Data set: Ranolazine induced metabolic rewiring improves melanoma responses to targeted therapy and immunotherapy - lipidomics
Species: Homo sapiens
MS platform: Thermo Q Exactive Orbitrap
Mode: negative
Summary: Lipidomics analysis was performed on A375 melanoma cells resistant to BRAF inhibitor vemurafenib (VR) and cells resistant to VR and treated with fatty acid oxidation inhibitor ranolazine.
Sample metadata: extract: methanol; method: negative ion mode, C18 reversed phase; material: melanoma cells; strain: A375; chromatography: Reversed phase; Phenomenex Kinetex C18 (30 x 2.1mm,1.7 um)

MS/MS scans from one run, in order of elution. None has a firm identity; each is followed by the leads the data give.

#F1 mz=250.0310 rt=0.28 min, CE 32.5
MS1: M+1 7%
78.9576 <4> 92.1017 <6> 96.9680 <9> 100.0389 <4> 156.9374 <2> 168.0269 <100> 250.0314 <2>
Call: Probably not a sample metabolite as such: salt cluster ion, C7H10NO6Na2-. Confidence 0.97.

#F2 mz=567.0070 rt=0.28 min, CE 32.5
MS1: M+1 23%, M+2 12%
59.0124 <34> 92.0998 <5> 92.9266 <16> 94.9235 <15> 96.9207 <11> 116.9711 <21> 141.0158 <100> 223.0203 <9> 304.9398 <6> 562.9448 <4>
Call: Probably not a sample metabolite as such: salt cluster ion, C12H21O16PNa5-. Confidence 0.54.

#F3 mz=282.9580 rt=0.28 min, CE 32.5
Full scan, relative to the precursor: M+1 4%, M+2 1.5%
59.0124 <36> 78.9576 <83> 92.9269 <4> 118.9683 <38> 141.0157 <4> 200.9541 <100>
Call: Likely inorganic or metal-containing ion. Confidence 0.80.

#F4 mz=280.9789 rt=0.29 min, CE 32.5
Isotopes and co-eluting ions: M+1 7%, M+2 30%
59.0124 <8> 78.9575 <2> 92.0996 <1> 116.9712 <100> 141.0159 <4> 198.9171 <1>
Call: Probably not a sample metabolite as such: salt cluster ion, C6H9O6ClNa3-. Confidence 0.95.

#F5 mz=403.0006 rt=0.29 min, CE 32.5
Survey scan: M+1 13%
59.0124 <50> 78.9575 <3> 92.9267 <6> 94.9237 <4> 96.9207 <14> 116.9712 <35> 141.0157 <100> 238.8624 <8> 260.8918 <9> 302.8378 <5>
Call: Probably not a sample metabolite as such: salt cluster ion, C8H15O12PNa3-. Confidence 0.97.

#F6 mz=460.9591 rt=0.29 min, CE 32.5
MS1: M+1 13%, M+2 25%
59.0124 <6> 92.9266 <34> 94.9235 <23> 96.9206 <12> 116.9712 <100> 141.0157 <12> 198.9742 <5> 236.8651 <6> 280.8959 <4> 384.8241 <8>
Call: Likely inorganic or metal-containing ion. Confidence 0.80.

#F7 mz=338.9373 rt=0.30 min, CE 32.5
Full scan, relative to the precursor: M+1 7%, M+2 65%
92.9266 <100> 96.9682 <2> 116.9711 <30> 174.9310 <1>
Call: Likely inorganic or metal-containing ion. This scan alone may not settle the call. Confidence 0.78.

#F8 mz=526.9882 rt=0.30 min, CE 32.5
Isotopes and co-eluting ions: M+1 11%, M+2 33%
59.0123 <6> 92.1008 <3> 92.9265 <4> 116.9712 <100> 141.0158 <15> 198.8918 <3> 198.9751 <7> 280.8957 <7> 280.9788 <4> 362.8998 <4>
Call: Likely inorganic or metal-containing ion. Confidence 0.80.

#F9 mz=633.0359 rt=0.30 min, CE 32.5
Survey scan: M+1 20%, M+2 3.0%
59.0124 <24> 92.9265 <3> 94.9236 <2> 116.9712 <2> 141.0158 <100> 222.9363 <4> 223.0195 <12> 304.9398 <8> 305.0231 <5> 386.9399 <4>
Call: Probably not a sample metabolite as such: salt cluster ion, C16H24O16Na7-. Confidence 0.83.

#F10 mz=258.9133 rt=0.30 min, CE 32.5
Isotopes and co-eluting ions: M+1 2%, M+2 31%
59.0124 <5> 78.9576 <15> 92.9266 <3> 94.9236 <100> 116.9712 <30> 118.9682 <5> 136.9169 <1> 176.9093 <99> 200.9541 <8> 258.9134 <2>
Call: Likely inorganic or metal-containing ion. Confidence 0.80.

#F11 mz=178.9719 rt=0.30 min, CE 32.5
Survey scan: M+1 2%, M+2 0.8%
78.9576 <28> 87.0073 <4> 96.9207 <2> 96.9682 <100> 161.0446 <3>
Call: Probably not a sample metabolite as such: salt cluster ion, C2H5O6PNa-. Confidence 0.96.

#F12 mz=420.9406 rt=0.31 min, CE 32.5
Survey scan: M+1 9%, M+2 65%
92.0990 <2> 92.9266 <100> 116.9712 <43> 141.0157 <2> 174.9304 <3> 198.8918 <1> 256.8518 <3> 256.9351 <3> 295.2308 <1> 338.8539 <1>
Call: Likely inorganic or metal-containing ion. Confidence 0.80.

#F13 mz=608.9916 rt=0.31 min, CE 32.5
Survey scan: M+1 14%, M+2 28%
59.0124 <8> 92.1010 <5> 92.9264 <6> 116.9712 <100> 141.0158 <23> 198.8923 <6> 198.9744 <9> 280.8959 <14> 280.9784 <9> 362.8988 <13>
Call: Likely inorganic or metal-containing ion. Confidence 0.80.

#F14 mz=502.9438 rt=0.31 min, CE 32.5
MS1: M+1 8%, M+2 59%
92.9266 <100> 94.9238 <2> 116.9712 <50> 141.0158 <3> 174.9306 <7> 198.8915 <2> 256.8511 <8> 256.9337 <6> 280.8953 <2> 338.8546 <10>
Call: Likely inorganic or metal-containing ion. Confidence 0.80.

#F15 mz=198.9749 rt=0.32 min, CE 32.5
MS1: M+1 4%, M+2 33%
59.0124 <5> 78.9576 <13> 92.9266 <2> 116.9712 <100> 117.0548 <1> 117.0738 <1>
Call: Likely inorganic or metal-containing ion. Confidence 0.80.
